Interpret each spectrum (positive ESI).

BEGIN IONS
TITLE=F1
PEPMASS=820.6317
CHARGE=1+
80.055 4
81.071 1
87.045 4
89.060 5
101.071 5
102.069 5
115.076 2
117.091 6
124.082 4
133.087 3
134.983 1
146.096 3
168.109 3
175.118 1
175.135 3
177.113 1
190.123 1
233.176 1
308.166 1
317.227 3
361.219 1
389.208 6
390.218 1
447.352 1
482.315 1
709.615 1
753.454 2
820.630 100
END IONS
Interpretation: Likely the lipid HexCer 40:2;O3 (C46H87NO9, [M+Na]+). This ion alone may not settle the call. It comes off at 403 s.
Peaks:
81.071 C6H9+
87.045 C4H7O2+
115.076 C6H11O2+
117.091 C6H13O2+
146.096 C10H12N+
175.135 C12H17N+•
190.123 C12H16NO+
233.176 C12H25O4+
308.166 C20H22NO2+
317.227 C24H29+
361.219 C16H34NaO7+
447.352 C31H45NO+•
820.630 precursor

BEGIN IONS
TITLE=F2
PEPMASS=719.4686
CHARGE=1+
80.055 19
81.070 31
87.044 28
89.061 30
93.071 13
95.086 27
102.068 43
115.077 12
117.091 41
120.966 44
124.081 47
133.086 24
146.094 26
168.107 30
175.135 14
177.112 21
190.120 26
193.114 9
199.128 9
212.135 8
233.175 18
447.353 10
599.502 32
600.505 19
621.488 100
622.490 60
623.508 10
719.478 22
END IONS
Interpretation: Small ions: 133.086 C6H13O3+, 117.091 C6H13O2+, 95.086 C7H11+, 89.061 C4H9O2+, 87.044 C4H7O2+, 81.070 C6H9+. Often a marker: 133.086 (polyethylene glycol unit), 89.061 (polyethylene glycol unit); isomers are possible. It comes off at 408 s.

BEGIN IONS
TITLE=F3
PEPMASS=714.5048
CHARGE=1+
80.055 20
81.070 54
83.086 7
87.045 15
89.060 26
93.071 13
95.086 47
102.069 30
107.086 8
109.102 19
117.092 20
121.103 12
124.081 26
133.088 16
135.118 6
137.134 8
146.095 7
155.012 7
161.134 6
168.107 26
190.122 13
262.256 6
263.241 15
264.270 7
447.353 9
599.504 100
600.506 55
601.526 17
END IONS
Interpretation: Composition C39H73NO8P+; not identified further. Class: Glycerophospholipids. This scan alone may not settle the call. It comes off at 408 s.
Peaks:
81.070 C6H9+
83.086 C6H11+
87.045 C4H7O2+
93.071 C7H9+
95.086 C7H11+
107.086 C8H11+
190.122 C12H16NO+

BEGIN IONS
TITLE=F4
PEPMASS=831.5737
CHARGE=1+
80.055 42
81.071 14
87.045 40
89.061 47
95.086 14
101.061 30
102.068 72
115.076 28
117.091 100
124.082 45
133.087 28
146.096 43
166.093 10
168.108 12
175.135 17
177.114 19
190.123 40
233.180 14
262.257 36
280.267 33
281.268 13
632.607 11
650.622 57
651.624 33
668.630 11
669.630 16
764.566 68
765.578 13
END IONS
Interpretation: Small ions: 146.096 C10H12N+, 117.091 C6H13O2+, 95.086 C7H11+, 89.061 C4H9O2+, 87.045 C4H7O2+, 81.071 C6H9+. Often a marker: 89.061 (polyethylene glycol unit); isomers are possible. It comes off at 409 s.

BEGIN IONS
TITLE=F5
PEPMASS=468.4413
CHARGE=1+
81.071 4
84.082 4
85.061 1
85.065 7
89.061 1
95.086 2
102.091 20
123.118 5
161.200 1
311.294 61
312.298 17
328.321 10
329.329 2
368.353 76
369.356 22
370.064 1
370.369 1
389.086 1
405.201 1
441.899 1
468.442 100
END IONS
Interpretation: Tentatively CCCCCCCCCCCCCCCCCC(=O)OCCN1C(C)(C)CC(O)CC1(C)C or a related isomer (C29H57NO3, [M+H]+). Class: Fatty Acyls. It comes off at 412 s.
Peaks:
81.071 C6H9+
84.082 C5H10N+
85.065 C5H9O+
102.091 C5H12NO+
311.294 C20H39O2+
328.321 C20H42NO2+
368.353 C23H46NO2+
468.442 precursor
Ranked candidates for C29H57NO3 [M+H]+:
CCCCCCCCCCCCCCCCCC(=O)OCCN1C(C)(C)CC(O)CC1(C)C (0.62)
other (0.38)

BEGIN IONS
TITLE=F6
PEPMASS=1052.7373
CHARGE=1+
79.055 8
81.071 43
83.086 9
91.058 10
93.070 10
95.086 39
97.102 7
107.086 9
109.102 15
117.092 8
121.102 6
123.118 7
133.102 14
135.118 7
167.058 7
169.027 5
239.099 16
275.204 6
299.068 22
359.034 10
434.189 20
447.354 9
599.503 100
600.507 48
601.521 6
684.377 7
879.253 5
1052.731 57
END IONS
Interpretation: Small ions: 133.102 C10H13+, 123.118 C9H15+, 107.086 C8H11+, 95.086 C7H11+, 93.070 C7H9+, 83.086 C6H11+, 79.055 C6H7+. It comes off at 412 s.

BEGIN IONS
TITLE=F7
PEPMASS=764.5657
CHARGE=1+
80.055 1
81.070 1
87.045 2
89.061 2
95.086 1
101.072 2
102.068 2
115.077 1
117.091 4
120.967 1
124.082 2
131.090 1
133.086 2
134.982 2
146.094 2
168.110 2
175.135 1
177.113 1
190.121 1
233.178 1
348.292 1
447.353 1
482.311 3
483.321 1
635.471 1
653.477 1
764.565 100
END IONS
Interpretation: Likely the lipid HexCer 36:2;O3 (C42H79NO9, [M+Na]+). This scan alone may not settle the call. It comes off at 413 s.
Peaks:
81.070 C6H9+
87.045 C4H7O2+
95.086 C7H11+
117.091 C6H13O2+
146.094 C8H13NNa+
175.135 C12H17N+•
233.178 C15H23NO+•
348.292 C22H38NO2+
483.321 C26H45NO7+•
764.565 precursor

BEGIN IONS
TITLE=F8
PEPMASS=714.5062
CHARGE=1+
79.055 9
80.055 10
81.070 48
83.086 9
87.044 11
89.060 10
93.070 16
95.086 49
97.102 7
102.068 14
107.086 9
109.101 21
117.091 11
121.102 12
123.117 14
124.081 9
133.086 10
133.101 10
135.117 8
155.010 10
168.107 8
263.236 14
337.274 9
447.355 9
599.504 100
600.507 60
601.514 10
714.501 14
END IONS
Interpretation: Best ion formula, uncertain: C39H73NO8P+. It comes off at 414 s.
Peaks:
79.055 C6H7+
81.070 C6H9+
83.086 C6H11+
87.044 C4H7O2+
93.070 C7H9+
95.086 C7H11+
97.102 C7H13+
107.086 C8H11+
109.101 C8H13+
117.091 C6H13O2+
121.102 C9H13+
123.117 C9H15+
133.101 C10H13+
135.117 C10H15+
155.010 C3H8O5P+
263.236 C18H31O+
337.274 C21H37O3+
714.501 precursor

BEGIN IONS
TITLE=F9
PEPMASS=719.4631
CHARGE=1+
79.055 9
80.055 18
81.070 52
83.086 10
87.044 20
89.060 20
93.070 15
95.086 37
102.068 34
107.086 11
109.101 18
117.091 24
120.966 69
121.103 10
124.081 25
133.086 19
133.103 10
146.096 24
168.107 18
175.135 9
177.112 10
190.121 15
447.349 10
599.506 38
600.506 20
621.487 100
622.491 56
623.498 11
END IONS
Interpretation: Likely the lipid PA 36:4 (C39H69O8P, [M+Na]+). This ion alone may not settle the call. It comes off at 415 s.
Peaks:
79.055 C6H7+
81.070 C6H9+
83.086 C6H11+
87.044 C4H7O2+
93.070 C7H9+
95.086 C7H11+
107.086 C8H11+
109.101 C8H13+
117.091 C6H13O2+
447.349 C28H47O4+
621.487 C39H66NaO4+ loss of H3PO4
622.491 C39H67NaO4+•
623.498 C39H68NaO4+ loss of HO4P

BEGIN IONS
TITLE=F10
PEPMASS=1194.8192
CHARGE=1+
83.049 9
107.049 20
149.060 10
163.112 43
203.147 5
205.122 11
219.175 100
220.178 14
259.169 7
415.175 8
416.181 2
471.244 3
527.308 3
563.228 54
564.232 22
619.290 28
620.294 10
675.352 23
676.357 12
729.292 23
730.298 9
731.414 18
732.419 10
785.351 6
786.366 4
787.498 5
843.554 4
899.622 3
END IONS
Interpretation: Likely Antioxidant 1010, CC(C)(C)c1cc(CCC(=O)OCC(COC(=O)CCc2cc(C(C)(C)C)c(O)c(C(C)(C)C)c2)(COC(=O)CCc2cc(C(C)(C)C)c(O)c(C(C)(C)C)c2)COC(=O)CCc2cc(C(C)(C)C)c(O)c(C(C)(C)C)c2)cc(C(C)(C)C)c1O (C73H108O12, [M+NH4]+). It comes off at 416 s.
Peaks:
83.049 C5H7O+
107.049 C7H7O+ hydroxybenzyl
149.060 C9H9O2+
163.112 C11H15O+
205.122 C13H17O2+
219.175 C15H23O+ (*Cc1cc(C(C)(C)C)c(O)c(C(C)(C)C)c1)
259.169 C17H23O2+
415.175 C23H27O7+
675.352 C40H51O9+
729.292 C41H45O12+
731.414 C44H59O9+
785.351 C45H53O12+
843.554 C56H75O6+
Ranked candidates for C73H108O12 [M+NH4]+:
Antioxidant 1010, CC(C)(C)c1cc(CCC(=O)OCC(COC(=O)CCc2cc(C(C)(C)C)c(O)c(C(C)(C)C)c2)(COC(=O)CCc2cc(C(C)(C)C)c(O)c(C(C)(C)C)c2)COC(=O)CCc2cc(C(C)(C)C)c(O)c(C(C)(C)C)c2)cc(C(C)(C)C)c1O (0.83)
other (0.17)

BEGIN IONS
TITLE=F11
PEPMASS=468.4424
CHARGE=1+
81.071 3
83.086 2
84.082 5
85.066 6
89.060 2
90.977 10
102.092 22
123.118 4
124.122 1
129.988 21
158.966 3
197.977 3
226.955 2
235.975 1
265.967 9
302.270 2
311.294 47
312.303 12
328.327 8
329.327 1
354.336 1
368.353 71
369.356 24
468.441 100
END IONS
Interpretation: Tentatively CCCCCCCCCCCCCCCCCC(=O)OCCN1C(C)(C)CC(O)CC1(C)C or a related isomer (C29H57NO3, [M+H]+). Class: Fatty Acyls. It comes off at 417 s.
Peaks:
81.071 C6H9+
84.082 C5H10N+
85.066 C5H9O+
102.092 C5H12NO+
123.118 C9H15+
311.294 C20H39O2+
368.353 C23H46NO2+
468.441 precursor
Ranked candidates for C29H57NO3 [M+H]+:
CCCCCCCCCCCCCCCCCC(=O)OCCN1C(C)(C)CC(O)CC1(C)C (0.59)
other (0.41)

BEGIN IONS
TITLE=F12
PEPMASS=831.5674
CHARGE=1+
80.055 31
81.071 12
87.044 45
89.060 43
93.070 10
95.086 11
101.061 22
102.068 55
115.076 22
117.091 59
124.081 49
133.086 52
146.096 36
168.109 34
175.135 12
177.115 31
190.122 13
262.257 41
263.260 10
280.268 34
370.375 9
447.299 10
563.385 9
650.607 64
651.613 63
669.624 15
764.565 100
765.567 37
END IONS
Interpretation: Small ions: 146.096 C10H12N+, 133.086 C6H13O3+, 117.091 C6H13O2+, 95.086 C7H11+, 93.070 C7H9+, 89.060 C4H9O2+, 87.044 C4H7O2+, 81.071 C6H9+. Often a marker: 133.086 (polyethylene glycol unit), 89.060 (polyethylene glycol unit); isomers are possible. It comes off at 418 s.

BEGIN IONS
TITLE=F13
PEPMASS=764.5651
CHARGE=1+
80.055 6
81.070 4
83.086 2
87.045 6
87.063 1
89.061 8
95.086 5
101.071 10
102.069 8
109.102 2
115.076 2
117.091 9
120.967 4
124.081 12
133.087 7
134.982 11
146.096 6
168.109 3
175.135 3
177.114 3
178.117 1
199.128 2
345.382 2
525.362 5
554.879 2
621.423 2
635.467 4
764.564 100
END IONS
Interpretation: Best ion formula, uncertain: C42H79NNaO9+. This scan alone may not settle the call. It comes off at 419 s.

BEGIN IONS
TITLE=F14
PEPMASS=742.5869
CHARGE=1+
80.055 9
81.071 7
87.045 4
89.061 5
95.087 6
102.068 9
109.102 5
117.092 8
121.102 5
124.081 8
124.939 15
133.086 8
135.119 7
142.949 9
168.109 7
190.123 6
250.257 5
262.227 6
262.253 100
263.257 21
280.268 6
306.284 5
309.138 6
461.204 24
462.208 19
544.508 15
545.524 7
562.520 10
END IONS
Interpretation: Likely the lipid HexCer 36:2;O3 (C42H79NO9, [M+H]+). This scan alone may not settle the call. It comes off at 419 s.
Peaks:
81.071 C6H9+
87.045 C4H7O2+
190.123 C12H16NO+
262.253 C18H32N+
544.508 C36H66NO2+
562.520 C36H68NO3+

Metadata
Source: Zea mays with Bacillus subtilis
Mass spectrometer: Q-Exactive
Preparation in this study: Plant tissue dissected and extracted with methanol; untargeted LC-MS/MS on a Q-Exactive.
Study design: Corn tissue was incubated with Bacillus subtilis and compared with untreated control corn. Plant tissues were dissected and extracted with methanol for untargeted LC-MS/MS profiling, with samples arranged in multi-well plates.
Material: corn plant tissue
Treatment: Bacillus subtilis inoculation
Extract: methanol
Data set: Corn-Bacillus Interaction V
Accession: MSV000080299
